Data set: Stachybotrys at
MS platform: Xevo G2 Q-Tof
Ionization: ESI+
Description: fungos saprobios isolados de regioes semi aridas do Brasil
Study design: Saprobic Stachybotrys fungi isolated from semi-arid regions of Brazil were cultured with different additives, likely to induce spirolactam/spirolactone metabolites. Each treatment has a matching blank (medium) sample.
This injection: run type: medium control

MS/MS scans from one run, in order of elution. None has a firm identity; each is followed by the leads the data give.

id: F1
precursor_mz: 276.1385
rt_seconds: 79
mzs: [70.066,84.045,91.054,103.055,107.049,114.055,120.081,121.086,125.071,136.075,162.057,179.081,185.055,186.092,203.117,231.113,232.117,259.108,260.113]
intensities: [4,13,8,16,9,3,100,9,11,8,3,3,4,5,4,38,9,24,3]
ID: [M+H]+ of C14H17N3O3; a weak lead is Cyclo(S-Phe-S-Gln), NC(=O)CCC1NC(=O)C(Cc2ccccc2)NC1=O or something close to it.
Structure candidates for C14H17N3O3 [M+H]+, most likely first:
0.62 Cyclo(S-Phe-S-Gln), NC(=O)CCC1NC(=O)C(Cc2ccccc2)NC1=O
0.38 none of these
Peak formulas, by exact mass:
m/z 84.045 C4H6NO+
m/z 91.054 C7H7+
m/z 103.055 C8H7+
m/z 107.049 C7H7O+
m/z 120.081 C8H10N+
m/z 125.071 C6H9N2O+
m/z 136.075 C8H10NO+
m/z 186.092 C12H12NO+
m/z 203.117 C12H15N2O+
m/z 231.113 C13H15N2O2+
m/z 259.108 C14H15N2O3+

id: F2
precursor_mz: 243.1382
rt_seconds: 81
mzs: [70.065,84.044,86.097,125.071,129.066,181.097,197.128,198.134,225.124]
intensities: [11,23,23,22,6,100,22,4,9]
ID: By mass alone: 86.097 C5H12N+, 70.065 C4H8N+. Often a marker: 86.097 (leucine or isoleucine immonium); isomers are possible.

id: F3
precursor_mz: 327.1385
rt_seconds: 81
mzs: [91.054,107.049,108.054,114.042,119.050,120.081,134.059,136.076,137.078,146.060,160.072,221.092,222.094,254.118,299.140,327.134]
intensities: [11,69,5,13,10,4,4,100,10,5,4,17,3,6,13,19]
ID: [M+H]+ of C18H18N2O4; probably O=C1NC(Cc2ccc(O)cc2)C(=O)NC1Cc1ccc(O)cc1 or a near isomer.
Structure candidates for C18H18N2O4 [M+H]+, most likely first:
0.76 O=C1NC(Cc2ccc(O)cc2)C(=O)NC1Cc1ccc(O)cc1
0.24 none of these
Peak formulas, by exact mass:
m/z 91.054 C7H7+
m/z 107.049 C7H7O+
m/z 119.050 C8H7O+
m/z 120.081 C8H10N+
m/z 136.076 C8H10NO+
m/z 146.060 C9H8NO+
m/z 221.092 C11H13N2O3+
m/z 254.118 C16H16NO2+
m/z 299.140 C17H19N2O3+
m/z 327.134 precursor

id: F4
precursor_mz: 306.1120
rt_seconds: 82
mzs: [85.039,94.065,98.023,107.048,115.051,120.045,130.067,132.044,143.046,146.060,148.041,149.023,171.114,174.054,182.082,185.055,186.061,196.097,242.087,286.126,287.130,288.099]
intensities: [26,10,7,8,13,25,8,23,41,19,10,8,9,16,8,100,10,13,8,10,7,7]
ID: Tentative composition C14H16N3O5+.
Peak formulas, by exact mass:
m/z 85.039 C3H5N2O+
m/z 94.065 C6H8N+
m/z 98.023 C4H4NO2+
m/z 115.051 C4H7N2O2+
m/z 120.045 C7H6NO+
m/z 132.044 C8H6NO+
m/z 143.046 C5H7N2O3+
m/z 146.060 C9H8NO+
m/z 149.023 C8H5O3+
m/z 174.054 C10H8NO2+
m/z 185.055 C7H9N2O4+
m/z 196.097 C10H14NO3+

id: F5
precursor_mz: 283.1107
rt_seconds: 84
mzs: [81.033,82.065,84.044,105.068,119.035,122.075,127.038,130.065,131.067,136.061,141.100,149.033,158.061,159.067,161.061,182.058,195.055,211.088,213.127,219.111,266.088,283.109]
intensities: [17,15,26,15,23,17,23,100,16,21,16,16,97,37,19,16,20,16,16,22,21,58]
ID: Likely formula C16H14N2O3 ([M+H]+, ion C16H15N2O3+).
Peak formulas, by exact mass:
m/z 81.033 C5H5O+
m/z 82.065 C5H8N+
m/z 84.044 C4H6NO+
m/z 127.038 C6H7O3+
m/z 130.065 C9H8N+
m/z 158.061 C10H8NO+
m/z 159.067 C10H9NO+•
m/z 195.055 C12H7N2O+
m/z 283.109 precursor

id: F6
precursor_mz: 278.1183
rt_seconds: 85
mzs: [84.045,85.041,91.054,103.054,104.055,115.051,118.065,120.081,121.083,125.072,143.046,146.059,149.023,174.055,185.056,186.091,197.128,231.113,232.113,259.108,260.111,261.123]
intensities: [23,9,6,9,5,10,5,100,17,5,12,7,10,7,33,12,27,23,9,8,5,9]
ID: Formula candidates: C11H21NO5P+ 0.60. Top candidate: [M+H]+ of C11H20NO5P. If C11H21NO5P+: fragment formulas: 185.056 C5H14O5P+, 174.055 C10H8NO2+, 146.059 C9H8NO+, 143.046 C3H12O4P+, 120.081 C8H10N+, 118.065 C8H8N+, 103.054 C8H7+, 91.054 C7H7+, 84.045 C4H6NO+.

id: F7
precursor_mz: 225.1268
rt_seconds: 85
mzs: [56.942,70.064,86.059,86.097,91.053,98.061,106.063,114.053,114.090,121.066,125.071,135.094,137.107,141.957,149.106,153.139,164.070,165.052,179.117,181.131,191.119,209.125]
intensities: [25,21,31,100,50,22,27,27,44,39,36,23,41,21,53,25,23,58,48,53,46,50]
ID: Likely formula C11H16N2O3 ([M+H]+, ion C11H17N2O3+). This scan alone may not settle the call.
Peak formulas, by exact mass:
m/z 70.064 C4H8N+
m/z 86.059 C4H8NO+
m/z 86.097 C5H12N+
m/z 91.053 C7H7+
m/z 114.090 C6H12NO+
m/z 125.071 C6H9N2O+
m/z 137.107 C8H13N2+
m/z 149.106 C9H13N2+
m/z 153.139 C9H17N2+
m/z 164.070 C9H10NO2+
m/z 179.117 C10H15N2O+

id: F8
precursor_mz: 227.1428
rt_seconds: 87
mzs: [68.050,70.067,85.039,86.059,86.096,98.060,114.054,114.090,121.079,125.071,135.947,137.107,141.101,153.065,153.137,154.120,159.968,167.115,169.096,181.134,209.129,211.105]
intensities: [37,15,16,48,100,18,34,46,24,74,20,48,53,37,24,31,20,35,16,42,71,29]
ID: Tentative composition C11H19N2O3+. This scan alone may not settle the call.
Peak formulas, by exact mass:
m/z 68.050 C4H6N+
m/z 85.039 C3H5N2O+
m/z 86.059 C4H8NO+
m/z 86.096 C5H12N+
m/z 98.060 C5H8NO+
m/z 114.054 C5H8NO2+
m/z 114.090 C6H12NO+
m/z 125.071 C6H9N2O+
m/z 137.107 C8H13N2+
m/z 141.101 C7H13N2O+
m/z 153.065 C7H9N2O2+
m/z 169.096 C8H13N2O2+
m/z 181.134 C10H17N2O+
m/z 209.129 C11H17N2O2+

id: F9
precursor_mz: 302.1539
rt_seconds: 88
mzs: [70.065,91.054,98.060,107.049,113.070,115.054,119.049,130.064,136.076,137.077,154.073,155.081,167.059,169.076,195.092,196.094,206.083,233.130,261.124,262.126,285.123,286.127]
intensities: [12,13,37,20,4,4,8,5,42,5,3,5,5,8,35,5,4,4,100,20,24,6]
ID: Tentative composition C16H20N3O3+.
Peak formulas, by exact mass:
m/z 70.065 C4H8N+
m/z 91.054 C7H7+
m/z 98.060 C5H8NO+
m/z 107.049 C7H7O+
m/z 119.049 C8H7O+
m/z 130.064 C9H8N+
m/z 136.076 C8H10NO+
m/z 155.081 C7H11N2O2+
m/z 167.059 C11H7N2+
m/z 169.076 C11H9N2+
m/z 195.092 C13H11N2+
m/z 261.124 C14H17N2O3+
m/z 285.123 C16H17N2O3+

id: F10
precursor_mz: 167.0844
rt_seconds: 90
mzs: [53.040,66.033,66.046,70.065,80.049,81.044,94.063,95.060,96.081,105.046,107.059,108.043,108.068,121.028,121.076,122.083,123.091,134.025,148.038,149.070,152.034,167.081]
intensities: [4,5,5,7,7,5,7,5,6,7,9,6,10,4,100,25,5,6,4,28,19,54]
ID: Likely formula C8H10N2O2 ([M+H]+, ion C8H11N2O2+).
Peak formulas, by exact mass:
m/z 66.033 C4H4N+
m/z 70.065 C4H8N+
m/z 80.049 C5H6N+
m/z 81.044 C4H5N2+
m/z 95.060 C5H7N2+
m/z 96.081 C6H10N+
m/z 108.068 C6H8N2+•
m/z 121.028 C7H5O2+
m/z 121.076 C7H9N2+
m/z 122.083 C7H10N2+•
m/z 123.091 C7H11N2+
m/z 149.070 C8H9N2O+
m/z 167.081 precursor

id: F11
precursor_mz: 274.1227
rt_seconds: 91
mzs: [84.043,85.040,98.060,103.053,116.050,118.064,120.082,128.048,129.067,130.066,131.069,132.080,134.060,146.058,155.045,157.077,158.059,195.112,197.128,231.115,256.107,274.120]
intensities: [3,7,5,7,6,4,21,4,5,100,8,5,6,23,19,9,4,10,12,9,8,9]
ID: By mass alone: 130.066 C9H8N+, 120.082 C8H10N+, 116.050 C8H6N+, 103.053 C8H7+, 85.040 C3H5N2O+. Often a marker: 130.066 (indole methylene), 120.082 (phenylalanine immonium); isomers are possible.

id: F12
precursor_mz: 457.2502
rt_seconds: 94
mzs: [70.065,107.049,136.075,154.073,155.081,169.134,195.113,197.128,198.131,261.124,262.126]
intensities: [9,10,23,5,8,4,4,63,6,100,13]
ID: [M+H]+ of C24H32N4O5; a weak lead is Mabetailiamide, CC(C)C1NC(=O)C2CCCN2C(=O)C(Cc2ccc(O)cc2)NC(=O)C2CCCN2C1=O or something close to it.
Structure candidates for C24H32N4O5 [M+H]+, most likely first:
0.60 Mabetailiamide, CC(C)C1NC(=O)C2CCCN2C(=O)C(Cc2ccc(O)cc2)NC(=O)C2CCCN2C1=O
0.40 none of these
Peak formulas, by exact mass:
m/z 70.065 C4H8N+
m/z 107.049 C7H7O+
m/z 136.075 C8H10NO+
m/z 155.081 C7H11N2O2+
m/z 169.134 C9H17N2O+
m/z 195.113 C10H15N2O2+
m/z 197.128 C10H17N2O2+
m/z 261.124 C14H17N2O3+

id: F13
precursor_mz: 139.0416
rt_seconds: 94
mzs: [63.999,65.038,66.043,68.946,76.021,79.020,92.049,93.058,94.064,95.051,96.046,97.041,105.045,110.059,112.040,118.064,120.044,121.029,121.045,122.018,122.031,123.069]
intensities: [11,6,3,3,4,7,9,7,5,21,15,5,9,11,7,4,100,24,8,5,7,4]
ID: Mass differences fit H2O to 121.029, CO2 to 95.051.

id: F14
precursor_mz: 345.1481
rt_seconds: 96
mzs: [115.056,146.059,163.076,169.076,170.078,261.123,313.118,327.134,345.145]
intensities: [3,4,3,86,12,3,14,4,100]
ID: Likely formula C18H20N2O5 ([M+H]+, ion C18H21N2O5+).
Peak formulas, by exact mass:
m/z 146.059 C9H8NO+
m/z 169.076 C11H9N2+
m/z 313.118 C17H17N2O4+
m/z 327.134 C18H19N2O4+
m/z 345.145 precursor

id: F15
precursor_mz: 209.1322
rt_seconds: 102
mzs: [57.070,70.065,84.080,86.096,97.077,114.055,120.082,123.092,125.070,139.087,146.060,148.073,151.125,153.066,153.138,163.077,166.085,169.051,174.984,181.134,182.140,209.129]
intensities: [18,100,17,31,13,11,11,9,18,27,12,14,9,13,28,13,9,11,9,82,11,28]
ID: By mass alone: 86.096 C5H12N+, 57.070 C4H9+. Often a marker: 86.096 (leucine or isoleucine immonium); isomers are possible.

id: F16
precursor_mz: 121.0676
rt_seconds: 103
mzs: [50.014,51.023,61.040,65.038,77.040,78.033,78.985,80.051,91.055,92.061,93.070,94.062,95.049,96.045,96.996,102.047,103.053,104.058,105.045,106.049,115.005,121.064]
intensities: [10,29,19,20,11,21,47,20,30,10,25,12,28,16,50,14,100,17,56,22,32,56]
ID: Mass differences fit CH2O to 91.055.

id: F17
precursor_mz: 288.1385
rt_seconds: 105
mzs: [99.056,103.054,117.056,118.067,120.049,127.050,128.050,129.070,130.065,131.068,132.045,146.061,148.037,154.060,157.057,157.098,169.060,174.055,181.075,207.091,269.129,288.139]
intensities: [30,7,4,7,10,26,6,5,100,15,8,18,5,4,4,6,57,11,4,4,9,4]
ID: Formula candidates: C15H18N3O3+ 0.10. By mass alone: 130.065 C9H8N+, 128.050 C9H6N+, 103.054 C8H7+, 99.056 C4H7N2O+. Often a marker: 130.065 (indole methylene); isomers are possible.

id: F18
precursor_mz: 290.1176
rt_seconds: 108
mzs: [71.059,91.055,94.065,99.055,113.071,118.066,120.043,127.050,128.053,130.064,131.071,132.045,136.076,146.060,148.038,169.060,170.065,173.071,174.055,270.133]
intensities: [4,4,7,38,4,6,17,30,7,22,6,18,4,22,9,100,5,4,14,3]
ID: Formula candidates: C11H20N3O4S+ 0.53; C14H16N3O4+ 0.19. Top candidate: [M+H]+ of C11H19N3O4S. If C11H20N3O4S+: fragment formulas: 174.055 C10H8NO2+, 173.071 C10H9N2O+, 169.060 C7H9N2O3+, 148.038 C8H6NO2+, 146.060 C9H8NO+, 132.045 C8H6NO+, 131.071 C6H11O3+, 130.064 C9H8N+, 127.050 C5H7N2O2+, 120.043 C7H6NO+, 118.066 C8H8N+, 99.055 C4H7N2O+, 94.065 C6H8N+, 91.055 C7H7+, 71.059 C3H7N2+.

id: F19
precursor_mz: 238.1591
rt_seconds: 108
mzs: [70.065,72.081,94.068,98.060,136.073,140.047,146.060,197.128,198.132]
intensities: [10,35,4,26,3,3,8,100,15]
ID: Tentative composition C12H20N3O2+.
Peak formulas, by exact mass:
m/z 70.065 C4H8N+
m/z 72.081 C4H10N+
m/z 98.060 C5H8NO+
m/z 146.060 C9H8NO+
m/z 197.128 C10H17N2O2+

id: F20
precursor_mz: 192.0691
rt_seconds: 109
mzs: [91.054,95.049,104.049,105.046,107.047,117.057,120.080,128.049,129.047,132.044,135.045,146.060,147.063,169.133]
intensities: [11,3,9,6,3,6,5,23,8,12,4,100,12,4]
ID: By mass alone: 120.080 C8H10N+.

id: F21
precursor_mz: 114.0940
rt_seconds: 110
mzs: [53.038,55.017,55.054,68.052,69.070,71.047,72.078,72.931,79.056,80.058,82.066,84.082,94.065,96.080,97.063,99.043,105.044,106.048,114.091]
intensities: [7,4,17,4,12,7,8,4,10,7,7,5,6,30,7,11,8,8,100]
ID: Mass differences fit CH2O to 84.082, CH4O to 82.066, H2O + NH3 to 79.056, C2H6O to 68.052. By mass alone: 82.066 C5H8N+.

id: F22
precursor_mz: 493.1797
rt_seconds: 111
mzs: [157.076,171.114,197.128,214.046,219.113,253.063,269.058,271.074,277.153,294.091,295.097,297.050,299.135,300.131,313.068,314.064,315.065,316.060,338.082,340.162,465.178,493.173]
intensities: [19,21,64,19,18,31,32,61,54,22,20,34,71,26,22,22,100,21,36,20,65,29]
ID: Mass differences fit CO to 465.178.
